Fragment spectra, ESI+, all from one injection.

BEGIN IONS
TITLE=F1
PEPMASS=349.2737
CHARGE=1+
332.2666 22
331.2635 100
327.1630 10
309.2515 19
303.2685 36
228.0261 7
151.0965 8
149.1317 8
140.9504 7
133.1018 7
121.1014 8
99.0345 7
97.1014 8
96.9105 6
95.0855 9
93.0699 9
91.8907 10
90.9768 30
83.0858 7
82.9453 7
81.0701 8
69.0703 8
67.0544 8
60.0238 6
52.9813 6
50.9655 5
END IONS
Likely formula C22H36O3 ([M+H]+, ion C22H37O3+). Estimated probability 0.82. Observed at 5.1 min.
Fragment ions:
  67.0544 C5H7+
  69.0703 C5H9+
  81.0701 C6H9+
  83.0858 C6H11+
  93.0699 C7H9+
  95.0855 C7H11+
  97.1014 C7H13+
  121.1014 C9H13+
  133.1018 C10H13+
  303.2685 C21H35O+ (CH2O2 lost)
  331.2635 C22H35O2+ (H2O lost)

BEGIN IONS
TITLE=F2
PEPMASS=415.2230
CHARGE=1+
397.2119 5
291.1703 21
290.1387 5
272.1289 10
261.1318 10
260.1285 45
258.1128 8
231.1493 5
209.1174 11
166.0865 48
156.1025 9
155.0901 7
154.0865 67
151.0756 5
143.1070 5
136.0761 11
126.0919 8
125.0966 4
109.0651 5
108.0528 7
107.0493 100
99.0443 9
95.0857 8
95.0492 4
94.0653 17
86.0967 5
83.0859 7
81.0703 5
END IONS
Likely formula C23H30N2O5 ([M+H]+, ion C23H31N2O5+). Estimated probability 0.79. Observed at 3.4 min.
Fragment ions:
  81.0703 C6H9+
  83.0859 C6H11+
  86.0967 C5H12N+
  94.0653 C6H8N+
  95.0492 C6H7O+
  95.0857 C7H11+
  99.0443 C5H7O2+
  107.0493 C7H7O+
  109.0651 C7H9O+
  125.0966 C8H13O+
  126.0919 C7H12NO+
  136.0761 C8H10NO+
  143.1070 C8H15O2+
  151.0756 C9H11O2+
  154.0865 C8H12NO2+
  156.1025 C8H14NO2+
  166.0865 C9H12NO2+
  209.1174 C12H17O3+
  231.1493 C14H19N2O+ (C9H12O4 lost)
  258.1128 C15H16NO3+ (C8H15NO2 lost)
  260.1285 C15H18NO3+ (C8H13NO2 lost)
  272.1289 C16H18NO3+ (C7H13NO2 lost)
  290.1387 C16H20NO4+ (C7H11NO lost)
  291.1703 C16H23N2O3+ (C7H8O2 lost)
  397.2119 C23H29N2O4+ (H2O lost)

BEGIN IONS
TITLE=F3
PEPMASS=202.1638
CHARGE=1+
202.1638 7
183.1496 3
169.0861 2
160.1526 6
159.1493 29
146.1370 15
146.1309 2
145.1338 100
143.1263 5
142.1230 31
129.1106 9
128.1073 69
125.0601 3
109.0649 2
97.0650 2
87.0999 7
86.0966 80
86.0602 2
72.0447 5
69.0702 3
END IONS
Likely formula C10H20N2O2 ([M+H]+, ion C10H21N2O2+). The selected precursor is its M+1 isotope peak. Estimated probability 0.91. Observed at 1.4 min.

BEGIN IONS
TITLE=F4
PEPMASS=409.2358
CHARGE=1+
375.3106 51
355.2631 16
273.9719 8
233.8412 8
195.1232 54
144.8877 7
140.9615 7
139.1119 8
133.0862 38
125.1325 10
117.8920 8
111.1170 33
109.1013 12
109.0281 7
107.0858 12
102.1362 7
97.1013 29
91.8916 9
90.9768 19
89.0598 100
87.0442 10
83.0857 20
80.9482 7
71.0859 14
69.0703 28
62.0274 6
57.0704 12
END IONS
Ion formula probably C21H38KO5+. Another ion of the same compound would help confirm this. Estimated probability 0.72. Observed at 4.5 min.
Fragment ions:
  57.0704 C4H9+
  69.0703 C5H9+
  71.0859 C5H11+
  83.0857 C6H11+
  87.0442 C4H7O2+
  97.1013 C7H13+
  107.0858 C8H11+
  109.0281 C6H5O2+
  109.1013 C8H13+
  111.1170 C8H15+
  125.1325 C9H17+
  139.1119 C9H15O+
  195.1232 C8H19O5+

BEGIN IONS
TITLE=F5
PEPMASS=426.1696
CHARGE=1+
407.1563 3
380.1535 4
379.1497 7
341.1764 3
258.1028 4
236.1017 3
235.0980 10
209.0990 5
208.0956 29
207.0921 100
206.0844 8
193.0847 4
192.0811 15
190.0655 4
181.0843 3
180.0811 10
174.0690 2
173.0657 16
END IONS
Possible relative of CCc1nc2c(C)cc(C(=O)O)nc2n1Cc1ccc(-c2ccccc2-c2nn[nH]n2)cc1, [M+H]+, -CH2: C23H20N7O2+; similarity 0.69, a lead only. Observed at 4.0 min.

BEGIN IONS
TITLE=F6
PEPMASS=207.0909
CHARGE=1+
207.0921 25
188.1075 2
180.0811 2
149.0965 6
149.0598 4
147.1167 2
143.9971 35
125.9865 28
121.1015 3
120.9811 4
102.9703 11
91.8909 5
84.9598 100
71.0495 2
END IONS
Likely calcium adduct ion: CaC8H15N4+. Estimated probability 0.71. Observed at 4.0 min.

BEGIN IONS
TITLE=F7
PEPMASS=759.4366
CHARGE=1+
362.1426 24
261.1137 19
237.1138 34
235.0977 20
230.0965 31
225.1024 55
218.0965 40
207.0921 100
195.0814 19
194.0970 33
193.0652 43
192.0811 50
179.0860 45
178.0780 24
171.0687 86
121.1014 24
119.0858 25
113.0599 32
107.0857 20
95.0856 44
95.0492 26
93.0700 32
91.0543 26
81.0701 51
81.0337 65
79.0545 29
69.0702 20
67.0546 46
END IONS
By mass alone: 121.1014 C9H13+, 119.0858 C9H11+, 113.0599 C6H9O2+, 107.0857 C8H11+, 95.0856 C7H11+, 95.0492 C6H7O+, 93.0700 C7H9+, 91.0543 C7H7+, 81.0701 C6H9+, 81.0337 C5H5O+, 79.0545 C6H7+, 69.0702 C5H9+, 67.0546 C5H7+. Often a marker: 91.0543 (benzyl or tropylium); isomers are possible. Observed at 6.7 min.

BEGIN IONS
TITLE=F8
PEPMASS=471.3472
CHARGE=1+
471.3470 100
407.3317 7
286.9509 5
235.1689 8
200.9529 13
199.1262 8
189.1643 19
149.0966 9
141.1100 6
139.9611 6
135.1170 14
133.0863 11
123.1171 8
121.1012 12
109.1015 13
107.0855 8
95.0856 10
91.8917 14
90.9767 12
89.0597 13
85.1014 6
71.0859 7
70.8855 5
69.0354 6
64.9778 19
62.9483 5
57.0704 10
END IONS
The ion is C30H47O4+. Estimated probability 1.00. Observed at 5.7 min.
Fragment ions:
  57.0704 C4H9+
  71.0859 C5H11+
  85.1014 C6H13+
  95.0856 C7H11+
  107.0855 C8H11+
  109.1015 C8H13+
  121.1012 C9H13+
  123.1171 C9H15+
  135.1170 C10H15+
  149.0966 C10H13O+
  189.1643 C14H21+
  235.1689 C15H23O2+
  407.3317 C29H43O+ (CH2O2 + H2O lost)
  471.3470 precursor

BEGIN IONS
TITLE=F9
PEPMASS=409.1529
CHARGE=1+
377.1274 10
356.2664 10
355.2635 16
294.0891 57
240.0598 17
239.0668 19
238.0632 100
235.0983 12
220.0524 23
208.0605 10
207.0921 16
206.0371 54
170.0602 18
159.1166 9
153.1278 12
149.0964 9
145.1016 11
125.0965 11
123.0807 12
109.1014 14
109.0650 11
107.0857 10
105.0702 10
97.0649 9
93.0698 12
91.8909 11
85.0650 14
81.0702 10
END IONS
[M+H]+ of C20H25ClN2O5, probably amlodipine, CCOC(=O)C1=C(COCCN)NC(C)=C(C(=O)OC)C1c1ccccc1Cl. Estimated probability 0.78. Observed at 3.8 min.
Fragment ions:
  81.0702 C6H9+
  85.0650 C5H9O+
  93.0698 C7H9+
  97.0649 C6H9O+
  105.0702 C8H9+
  107.0857 C8H11+
  109.0650 C7H9O+
  109.1014 C8H13+
  123.0807 C8H11O+
  125.0965 C8H13O+
  145.1016 C11H13+
  149.0964 C10H13O+
  153.1278 C10H17O+
  159.1166 C12H15+
  170.0602 C11H8NO+
  206.0371 C11H9ClNO+
  207.0921 C14H11N2+
  208.0605 C10H10NO4+
  220.0524 C12H11ClNO+ (C8H15NO4 lost)
  238.0632 C12H13ClNO2+ (C8H13NO3 lost)
  294.0891 C15H17ClNO3+ (C5H9NO2 lost)
  377.1274 C19H22ClN2O4+ (CH4O lost)
Chance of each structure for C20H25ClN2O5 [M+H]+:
  amlodipine, CCOC(=O)C1=C(COCCN)NC(C)=C(C(=O)OC)C1c1ccccc1Cl (78%)
  CCOC(=O)C1C(c2ccccc2Cl)C(C(=O)OC)C(C)=NC12COCCN2 (9%)
  other (13%)

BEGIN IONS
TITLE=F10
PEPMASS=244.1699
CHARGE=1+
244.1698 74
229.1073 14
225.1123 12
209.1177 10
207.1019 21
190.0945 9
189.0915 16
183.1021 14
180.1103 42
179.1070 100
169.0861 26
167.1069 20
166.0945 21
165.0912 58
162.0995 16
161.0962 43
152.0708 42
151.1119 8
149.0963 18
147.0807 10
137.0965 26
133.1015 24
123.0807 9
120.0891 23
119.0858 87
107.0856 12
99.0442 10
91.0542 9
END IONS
Ion formula probably C16H22NO+. Much of the strong signal is not assigned to this ion. Observed at 2.7 min.

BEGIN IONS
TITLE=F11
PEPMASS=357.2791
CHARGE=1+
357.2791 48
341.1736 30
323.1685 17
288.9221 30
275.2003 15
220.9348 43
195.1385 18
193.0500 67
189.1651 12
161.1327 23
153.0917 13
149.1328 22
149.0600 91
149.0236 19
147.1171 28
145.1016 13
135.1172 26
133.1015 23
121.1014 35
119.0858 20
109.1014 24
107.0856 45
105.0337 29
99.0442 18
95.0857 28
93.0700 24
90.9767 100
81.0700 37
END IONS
Ion formula probably C24H37O2+. Estimated probability 0.86. Observed at 4.3 min.
Fragment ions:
  81.0700 C6H9+
  93.0700 C7H9+
  95.0857 C7H11+
  99.0442 C5H7O2+
  105.0337 C7H5O+
  107.0856 C8H11+
  109.1014 C8H13+
  119.0858 C9H11+
  121.1014 C9H13+
  133.1015 C10H13+
  135.1172 C10H15+
  145.1016 C11H13+
  147.1171 C11H15+
  149.0600 C9H9O2+
  149.1328 C11H17+
  153.0917 C9H13O2+
  161.1327 C12H17+ (C12H20O2 lost)
  189.1651 C14H21+ (C10H16O2 lost)
  195.1385 C12H19O2+ (C12H18 lost)
  275.2003 C18H27O2+ (C6H10 lost)
  357.2791 precursor

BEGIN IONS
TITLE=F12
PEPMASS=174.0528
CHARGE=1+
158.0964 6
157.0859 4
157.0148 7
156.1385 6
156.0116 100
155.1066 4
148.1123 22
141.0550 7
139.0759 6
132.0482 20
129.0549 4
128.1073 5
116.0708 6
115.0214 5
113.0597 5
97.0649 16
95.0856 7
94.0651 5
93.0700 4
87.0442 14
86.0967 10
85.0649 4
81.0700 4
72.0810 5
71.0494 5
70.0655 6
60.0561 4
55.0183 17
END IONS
The ion is C8H9NNaO2+. Another ion of the same compound would help confirm this. Observed at 0.8 min.

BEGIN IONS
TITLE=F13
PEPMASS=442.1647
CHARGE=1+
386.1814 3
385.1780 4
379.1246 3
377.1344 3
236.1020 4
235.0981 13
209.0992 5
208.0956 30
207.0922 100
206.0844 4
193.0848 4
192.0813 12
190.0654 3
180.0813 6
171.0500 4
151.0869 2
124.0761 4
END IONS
Ion formula probably C23H20N7O3+. This scan alone may not settle the call. Estimated probability 0.68. Observed at 3.3 min.
Fragment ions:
  180.0813 C13H10N+
  192.0813 C14H10N+
  207.0922 C14H11N2+
  235.0981 C14H11N4+

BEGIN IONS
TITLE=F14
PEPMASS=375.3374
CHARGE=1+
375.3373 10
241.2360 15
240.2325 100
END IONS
[M]+ of C24H43N2O; probably benzyl-[3-(dodecanoylamino)propyl]-dimethylazanium, CCCCCCCCCCCC(=O)NCCC[N+](C)(C)Cc1ccccc1 or a near isomer. Estimated probability 0.73. Observed at 4.8 min.
Fragment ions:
  240.2325 C15H30NO+ (C9H13N lost)
  375.3373 precursor
Chance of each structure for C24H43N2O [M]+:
  benzyl-[3-(dodecanoylamino)propyl]-dimethylazanium, CCCCCCCCCCCC(=O)NCCC[N+](C)(C)Cc1ccccc1 (73%)
  other (27%)

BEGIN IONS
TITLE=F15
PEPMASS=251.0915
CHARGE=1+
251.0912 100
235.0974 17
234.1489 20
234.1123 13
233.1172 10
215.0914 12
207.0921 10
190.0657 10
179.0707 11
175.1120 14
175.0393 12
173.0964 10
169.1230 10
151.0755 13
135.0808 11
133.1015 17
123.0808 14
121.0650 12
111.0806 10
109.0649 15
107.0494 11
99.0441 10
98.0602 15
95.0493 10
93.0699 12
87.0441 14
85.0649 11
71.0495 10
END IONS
Ion formula probably C13H15O5+. Estimated probability 0.80. Observed at 2.4 min.
Fragment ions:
  71.0495 C4H7O+ (C9H8O4 lost)
  85.0649 C5H9O+ (C8H6O4 lost)
  87.0441 C4H7O2+ (C9H8O3 lost)
  93.0699 C7H9+ (C6H6O5 lost)
  95.0493 C6H7O+ (C7H8O4 lost)
  99.0441 C5H7O2+ (C8H8O3 lost)
  107.0494 C7H7O+ (C6H8O4 lost)
  109.0649 C7H9O+ (C6H6O4 lost)
  111.0806 C7H11O+ (C6H4O4 lost)
  121.0650 C8H9O+ (C5H6O4 lost)
  123.0808 C8H11O+ (C5H4O4 lost)
  133.1015 C10H13+ (C3H2O5 lost)
  135.0808 C9H11O+ (C4H4O4 lost)
  151.0755 C9H11O2+ (C4H4O3 lost)
  173.0964 C12H13O+ (CH2O4 lost)
  175.0393 C10H7O3+ (C3H8O2 lost)
  179.0707 C10H11O3+ (C3H4O2 lost)
  251.0912 precursor

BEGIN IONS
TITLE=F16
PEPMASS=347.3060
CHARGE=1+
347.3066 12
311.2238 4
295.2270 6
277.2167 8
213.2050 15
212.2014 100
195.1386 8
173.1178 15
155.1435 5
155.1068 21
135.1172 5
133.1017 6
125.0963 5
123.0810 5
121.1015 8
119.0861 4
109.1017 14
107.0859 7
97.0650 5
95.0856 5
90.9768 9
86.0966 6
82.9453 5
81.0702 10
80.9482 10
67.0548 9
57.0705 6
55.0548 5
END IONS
By mass alone: 155.1435 C10H19O+, 135.1172 C10H15+, 133.1017 C10H13+, 121.1015 C9H13+, 109.1017 C8H13+, 107.0859 C8H11+, 97.0650 C6H9O+, 86.0966 C5H12N+, 81.0702 C6H9+, 67.0548 C5H7+, 57.0705 C4H9+. Candidate ion formulas, none certain: C22H39N2O+ (score 0.20, explains 60%). Observed at 4.2 min.

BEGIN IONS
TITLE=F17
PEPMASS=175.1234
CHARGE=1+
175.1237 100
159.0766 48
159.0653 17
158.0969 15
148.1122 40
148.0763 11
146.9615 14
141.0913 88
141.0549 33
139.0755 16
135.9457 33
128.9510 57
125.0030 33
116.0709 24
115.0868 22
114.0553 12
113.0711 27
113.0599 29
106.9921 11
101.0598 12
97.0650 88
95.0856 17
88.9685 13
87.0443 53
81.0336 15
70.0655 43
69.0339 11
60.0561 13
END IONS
Ion formula probably C11H15N2+. This scan alone may not settle the call. Much of the strong signal is not assigned to this ion. Observed at 0.9 min.

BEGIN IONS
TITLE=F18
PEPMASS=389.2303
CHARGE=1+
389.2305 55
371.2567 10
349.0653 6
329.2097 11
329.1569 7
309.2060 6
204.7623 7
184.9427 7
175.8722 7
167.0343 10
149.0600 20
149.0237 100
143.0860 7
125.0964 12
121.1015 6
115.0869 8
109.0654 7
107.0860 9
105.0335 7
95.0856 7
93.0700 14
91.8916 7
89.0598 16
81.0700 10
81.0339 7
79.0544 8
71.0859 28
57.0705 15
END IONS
Ion formula probably C21H34NaO5+. Estimated probability 0.79. Observed at 4.6 min.
Fragment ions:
  57.0705 C4H9+
  71.0859 C5H11+
  79.0544 C6H7+
  81.0339 C5H5O+
  81.0700 C6H9+
  93.0700 C7H9+
  95.0856 C7H11+
  105.0335 C7H5O+
  107.0860 C8H11+
  109.0654 C7H9O+
  121.1015 C9H13+
  125.0964 C8H13O+
  143.0860 C11H11+
  149.0237 C8H5O3+
  149.0600 C9H9O2+
  167.0343 C8H7O4+
  309.2060 C18H29O4+ (C3H5NaO lost)
  329.2097 C19H30NaO3+ (C2H4O2 lost)
  389.2305 precursor

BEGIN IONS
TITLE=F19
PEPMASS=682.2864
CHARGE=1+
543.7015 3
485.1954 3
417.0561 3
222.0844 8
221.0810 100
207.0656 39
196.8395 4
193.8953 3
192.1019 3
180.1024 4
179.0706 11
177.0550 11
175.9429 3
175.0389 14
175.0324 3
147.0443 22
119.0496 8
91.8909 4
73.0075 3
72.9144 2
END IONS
Ion formula probably C36H44NO12+. Another ion of the same compound would help confirm this. Estimated probability 0.64. Observed at 3.4 min.
Fragment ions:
  119.0496 C8H7O+
  147.0443 C9H7O2+
  175.0389 C10H7O3+
  177.0550 C10H9O3+
  179.0706 C10H11O3+
  207.0656 C11H11O4+
  221.0810 C12H13O4+

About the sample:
Source: Homo sapiens
MS platform: Q Exactive
Study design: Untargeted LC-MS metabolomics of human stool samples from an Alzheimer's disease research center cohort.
Material: stool
Project: U19 Stanford ADRC Samples
